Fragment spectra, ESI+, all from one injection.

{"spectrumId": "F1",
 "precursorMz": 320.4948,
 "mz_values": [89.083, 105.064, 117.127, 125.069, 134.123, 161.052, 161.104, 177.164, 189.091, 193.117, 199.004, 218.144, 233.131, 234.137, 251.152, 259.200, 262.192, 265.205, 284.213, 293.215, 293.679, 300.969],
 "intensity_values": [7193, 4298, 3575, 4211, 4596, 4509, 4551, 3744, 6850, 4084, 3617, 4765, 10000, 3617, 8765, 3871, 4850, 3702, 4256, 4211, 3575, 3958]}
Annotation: Low-mass fragments fit 117.127 C7H17O+, 105.064 C3H9N2O2+. Retention time: 3.4 min.

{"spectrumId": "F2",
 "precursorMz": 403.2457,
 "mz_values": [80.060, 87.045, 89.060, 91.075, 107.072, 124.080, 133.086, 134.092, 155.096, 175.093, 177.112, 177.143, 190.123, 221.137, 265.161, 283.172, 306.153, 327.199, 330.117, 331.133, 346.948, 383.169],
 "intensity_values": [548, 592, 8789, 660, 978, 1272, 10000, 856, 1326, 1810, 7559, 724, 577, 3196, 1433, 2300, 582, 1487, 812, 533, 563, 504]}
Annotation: Low-mass fragments fit 91.075 C4H11O2+, 89.060 C4H9O2+, 87.045 C4H7O2+. Retention time: 3.6 min.

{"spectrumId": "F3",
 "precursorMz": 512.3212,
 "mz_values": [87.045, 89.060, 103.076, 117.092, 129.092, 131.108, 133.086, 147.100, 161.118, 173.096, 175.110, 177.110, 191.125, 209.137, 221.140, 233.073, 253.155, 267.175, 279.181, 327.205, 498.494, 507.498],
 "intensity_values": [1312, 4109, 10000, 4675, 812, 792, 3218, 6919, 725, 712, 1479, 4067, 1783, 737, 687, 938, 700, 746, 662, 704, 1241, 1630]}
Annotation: Low-mass fragments fit 89.060 C4H9O2+, 87.045 C4H7O2+. Retention time: 4.5 min.

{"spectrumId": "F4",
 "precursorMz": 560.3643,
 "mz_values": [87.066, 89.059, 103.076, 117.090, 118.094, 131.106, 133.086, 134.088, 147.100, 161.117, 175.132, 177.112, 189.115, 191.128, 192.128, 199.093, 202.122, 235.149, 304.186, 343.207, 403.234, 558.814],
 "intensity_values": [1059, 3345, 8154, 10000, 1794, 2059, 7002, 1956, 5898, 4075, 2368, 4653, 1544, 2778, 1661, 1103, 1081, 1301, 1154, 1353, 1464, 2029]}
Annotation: Tentative composition C25H54NO12+. Estimated probability 0.58. Retention time: 5.5 min.
Assigned peaks: 235.149 = C18H19+; 202.122 = C13H16NO+; 191.128 = C9H19O4+; 177.112 = C8H17O4+; 175.132 = C9H19O3+; 161.117 = C8H17O3+; 147.100 = C7H15O3+; 133.086 = C6H13O3+; 131.106 = C7H15O2+; 117.090 = C6H13O2+; 103.076 = C5H11O2+; 89.059 = C4H9O2+
Candidates for C25H53NO12 [M+H]+, with the chance of each: COCCOCCOCCOCCOCCOCCOCCOCCOCCOCCOCCOCCN, p=0.43; something else, p=0.57

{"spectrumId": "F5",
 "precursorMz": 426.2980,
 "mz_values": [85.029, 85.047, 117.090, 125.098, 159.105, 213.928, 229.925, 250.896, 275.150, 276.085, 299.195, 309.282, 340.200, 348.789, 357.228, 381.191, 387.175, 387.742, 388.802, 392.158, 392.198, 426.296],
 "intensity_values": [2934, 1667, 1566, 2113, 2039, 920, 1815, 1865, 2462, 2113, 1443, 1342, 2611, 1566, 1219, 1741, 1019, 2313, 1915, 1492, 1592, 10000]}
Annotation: Tentative composition C25H41NNaO3+. Another ion of the same compound would help confirm this. Retention time: 6.3 min.

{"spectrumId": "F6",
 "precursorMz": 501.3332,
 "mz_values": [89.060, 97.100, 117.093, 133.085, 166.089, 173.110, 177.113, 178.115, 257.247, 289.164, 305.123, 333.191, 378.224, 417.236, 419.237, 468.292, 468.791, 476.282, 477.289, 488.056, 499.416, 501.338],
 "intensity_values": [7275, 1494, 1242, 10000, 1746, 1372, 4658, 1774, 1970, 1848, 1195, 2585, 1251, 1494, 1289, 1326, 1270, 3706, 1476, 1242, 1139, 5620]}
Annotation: Low-mass fragments fit 97.100 C7H13+, 89.060 C4H9O2+. Retention time: 6.5 min.

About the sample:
Species: Homo sapiens
Acquired on: maXis
Method: C18 reverse phase, ESI positive, maXis
Material: facial skin swab
Clinical group: healthy
Extract: ethanol-water 1:1
Study: Shiseido skin samples
